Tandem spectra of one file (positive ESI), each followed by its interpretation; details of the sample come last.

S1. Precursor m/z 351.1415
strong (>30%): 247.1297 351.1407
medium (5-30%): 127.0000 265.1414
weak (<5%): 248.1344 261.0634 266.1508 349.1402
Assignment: Ion C16H24NaO7+, likely [M+Na]+ of C16H24O7; structure open. Estimated probability 0.88. It comes off at 158 s.
Peaks:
351.1407 = C16H24NaO7+ (precursor)
265.1414 = C13H22NaO4+
247.1297 = C13H20NaO3+
127.0000 = C3H4NaO4+

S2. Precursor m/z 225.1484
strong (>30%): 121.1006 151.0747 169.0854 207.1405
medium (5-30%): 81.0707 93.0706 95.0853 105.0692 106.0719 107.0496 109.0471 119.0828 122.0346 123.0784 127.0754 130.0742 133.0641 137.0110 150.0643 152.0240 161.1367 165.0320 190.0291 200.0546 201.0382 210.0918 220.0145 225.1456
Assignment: The ion is C13H21O3+. This scan alone may not settle the call. Estimated probability 0.97. It comes off at 159 s.
Peaks:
225.1456 = C13H21O3+ (precursor)
169.0854 = C9H13O3+
151.0747 = C9H11O2+
127.0754 = C7H11O2+
121.1006 = C9H13+
107.0496 = C7H7O+
105.0692 = C8H9+
95.0853 = C7H11+
93.0706 = C7H9+
81.0707 = C6H9+
Possible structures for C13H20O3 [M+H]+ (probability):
CCC(=O)C(C)C1=C(C)C(=O)C(C)C(C)O1, p=18%
Cadopherone A, CCC(C)C1=C2C(=O)OC(C)C(C)C2CO1, p=3%
CC(C)(C)CC12CC(=O)OC(=O)C1C2(C)C, p=3%
something else, p=76%

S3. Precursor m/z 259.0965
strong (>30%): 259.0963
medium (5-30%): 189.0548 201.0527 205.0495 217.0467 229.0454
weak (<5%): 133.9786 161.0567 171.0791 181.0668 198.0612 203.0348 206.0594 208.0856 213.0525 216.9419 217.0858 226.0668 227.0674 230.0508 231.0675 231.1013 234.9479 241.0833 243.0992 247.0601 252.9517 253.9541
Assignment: The ion is C15H15O4+. It comes off at 160 s.

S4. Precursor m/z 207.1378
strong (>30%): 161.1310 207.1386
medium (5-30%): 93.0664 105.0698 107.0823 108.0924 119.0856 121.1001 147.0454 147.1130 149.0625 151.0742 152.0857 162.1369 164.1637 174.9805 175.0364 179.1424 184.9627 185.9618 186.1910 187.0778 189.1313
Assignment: The ion is C13H19O2+. This scan alone may not settle the call. Estimated probability 0.98. It comes off at 160 s.
Peaks:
207.1386 = C13H19O2+ (precursor)
179.1424 = C12H19O+
161.1310 = C12H17+
151.0742 = C9H11O2+
121.1001 = C9H13+
119.0856 = C9H11+
105.0698 = C8H9+

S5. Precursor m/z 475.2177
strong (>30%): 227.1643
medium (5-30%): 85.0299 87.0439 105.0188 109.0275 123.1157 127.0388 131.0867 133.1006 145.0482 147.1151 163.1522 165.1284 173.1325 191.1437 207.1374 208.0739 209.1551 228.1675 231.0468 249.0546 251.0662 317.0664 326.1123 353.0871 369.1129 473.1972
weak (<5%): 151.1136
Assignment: Ion C22H35O11+, likely [M+H]+ of C22H34O11; structure open. Estimated probability 0.84. It comes off at 164 s.
Peaks:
249.0546 = C16H9O3+
227.1643 = C13H23O3+
209.1551 = C13H21O2+
207.1374 = C13H19O2+
191.1437 = C13H19O+
173.1325 = C13H17+
165.1284 = C11H17O+
145.0482 = C6H9O4+
133.1006 = C10H13+
131.0867 = C10H11+
127.0388 = C6H7O3+
123.1157 = C9H15+
109.0275 = C6H5O2+
105.0188 = C3H5O4+
87.0439 = C4H7O2+

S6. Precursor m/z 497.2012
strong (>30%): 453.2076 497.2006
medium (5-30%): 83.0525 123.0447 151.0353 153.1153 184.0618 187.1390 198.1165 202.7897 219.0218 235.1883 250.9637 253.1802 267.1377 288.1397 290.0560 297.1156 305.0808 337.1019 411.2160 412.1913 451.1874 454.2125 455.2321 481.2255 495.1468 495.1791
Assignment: The ion is C22H34NaO11+. This ion alone may not settle the call. It comes off at 164 s.

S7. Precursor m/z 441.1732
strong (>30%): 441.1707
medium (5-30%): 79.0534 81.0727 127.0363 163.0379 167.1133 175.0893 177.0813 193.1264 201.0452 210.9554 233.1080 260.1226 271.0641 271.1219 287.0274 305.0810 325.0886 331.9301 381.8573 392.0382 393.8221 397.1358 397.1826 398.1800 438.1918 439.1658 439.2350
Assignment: Ion formula probably C19H30NaO10+. This scan alone may not settle the call. It comes off at 164 s.

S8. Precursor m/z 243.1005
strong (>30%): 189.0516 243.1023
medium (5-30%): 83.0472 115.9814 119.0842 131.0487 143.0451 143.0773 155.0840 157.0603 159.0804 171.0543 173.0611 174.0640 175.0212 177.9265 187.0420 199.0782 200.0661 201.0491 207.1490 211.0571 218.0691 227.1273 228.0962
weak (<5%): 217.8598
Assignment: Ion formula probably C15H15O3+. It comes off at 165 s.

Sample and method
Organism: Citrus sinensis
Mass spectrometer: maXis 4G
Study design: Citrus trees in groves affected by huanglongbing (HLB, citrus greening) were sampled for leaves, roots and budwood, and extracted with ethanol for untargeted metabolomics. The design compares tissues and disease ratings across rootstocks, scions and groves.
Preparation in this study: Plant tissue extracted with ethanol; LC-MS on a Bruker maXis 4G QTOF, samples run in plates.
Sample metadata: material: Leaf; genotype: rootstock: Sour Orange; strain: Parson Brown; health: Non-Survivor; hlb disease rating: 1
Data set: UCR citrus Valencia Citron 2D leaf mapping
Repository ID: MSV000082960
